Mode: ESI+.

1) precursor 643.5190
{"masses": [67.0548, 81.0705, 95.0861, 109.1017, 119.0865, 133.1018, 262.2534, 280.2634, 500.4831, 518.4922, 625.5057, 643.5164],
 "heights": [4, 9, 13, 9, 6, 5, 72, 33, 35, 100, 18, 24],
 "annotation": ["C5H7+", "C6H9+", "C7H11+", "C8H13+", "C9H11+", "C10H13+", "C18H32N+", "C18H34NO+", "C34H62NO+", "C34H64NO2+", "C36H70N2O4P+", "C36H72N2O5P+ (precursor)"]}
-> C36H72N2O5P+; most likely C36H71N2O5P as [M+H]+. No structure assigned. Estimated probability 0.73. It comes off at 798 s.
Candidates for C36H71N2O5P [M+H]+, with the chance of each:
- CCCCCCCCCC=CCCC=CC(O)C(COP(=O)(O)CCN)NC(=O)CCCCCCCCCCCCCCC (0.57)
- none of these (0.43)

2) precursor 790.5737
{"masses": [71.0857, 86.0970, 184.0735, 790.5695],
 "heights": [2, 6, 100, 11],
 "annotation": ["", "C5H12N+", "", "C46H81NO7P+ (precursor)"]}
-> Tentative composition C46H81NO7P+. Likely class: Glycerophospholipids. Estimated probability 0.82. It comes off at 886 s.

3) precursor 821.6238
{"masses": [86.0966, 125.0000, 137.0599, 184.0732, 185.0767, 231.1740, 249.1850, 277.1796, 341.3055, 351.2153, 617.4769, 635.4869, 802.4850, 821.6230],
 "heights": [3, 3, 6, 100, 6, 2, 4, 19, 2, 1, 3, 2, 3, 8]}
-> Likely the lipid PC O-40:6 (C48H86NO7P, [M+H]+). What was isolated is the M+1 isotope of that ion. Estimated probability 0.83. It comes off at 989 s.

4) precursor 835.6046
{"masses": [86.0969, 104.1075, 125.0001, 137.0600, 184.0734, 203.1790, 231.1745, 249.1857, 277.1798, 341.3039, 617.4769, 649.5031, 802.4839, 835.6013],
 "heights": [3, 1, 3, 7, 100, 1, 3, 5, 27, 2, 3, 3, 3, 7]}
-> Likely the lipid PC 40:6 (C48H84NO8P, [M+H]+). What was isolated is the M+1 isotope of that ion. Estimated probability 0.78. It comes off at 1076 s.

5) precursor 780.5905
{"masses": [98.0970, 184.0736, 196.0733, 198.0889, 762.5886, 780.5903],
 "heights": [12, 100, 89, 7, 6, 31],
 "annotation": ["C6H12N+", "", "C6H15NO4P+", "C6H17NO4P+", "", "C45H83NO7P+ (precursor)"]}
-> Tentative composition C45H83NO7P+. Estimated probability 0.89. It comes off at 1165 s.

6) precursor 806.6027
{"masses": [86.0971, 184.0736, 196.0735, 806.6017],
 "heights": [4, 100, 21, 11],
 "annotation": ["", "", "C6H15NO4P+", "C47H85NO7P+ (precursor)"]}
-> C47H85NO7P+; most likely C47H84NO7P as [M+H]+. No structure assigned. Estimated probability 0.79. It comes off at 1166 s.

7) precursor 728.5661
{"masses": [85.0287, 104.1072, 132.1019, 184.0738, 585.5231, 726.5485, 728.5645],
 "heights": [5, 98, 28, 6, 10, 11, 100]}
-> Ranked ion formulas (unconfirmed): C41H78NO9+ (100% of fragment height). If right, neutral C41H77NO9, [M+H]+. If C41H78NO9+: fragment formulas: 585.5231 C39H69O3+, 132.1019 C6H14NO2+, 104.1072 C5H14NO+, 85.0287 C4H5O2+. It comes off at 1210 s.

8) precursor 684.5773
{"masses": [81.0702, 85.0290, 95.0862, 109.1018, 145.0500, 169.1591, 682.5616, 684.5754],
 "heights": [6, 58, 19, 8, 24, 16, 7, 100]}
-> Small ions: 109.1018 C8H13+, 95.0862 C7H11+, 85.0290 C4H5O2+, 81.0702 C6H9+. It comes off at 1261 s.

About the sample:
Source: Orbicella faveolata
Acquired on: impact II
Preparation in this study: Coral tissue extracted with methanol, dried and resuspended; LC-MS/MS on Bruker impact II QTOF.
Sample: setting: ECA; treatment: amoxicillin; material: coral tissue extract; time: Summer
Title: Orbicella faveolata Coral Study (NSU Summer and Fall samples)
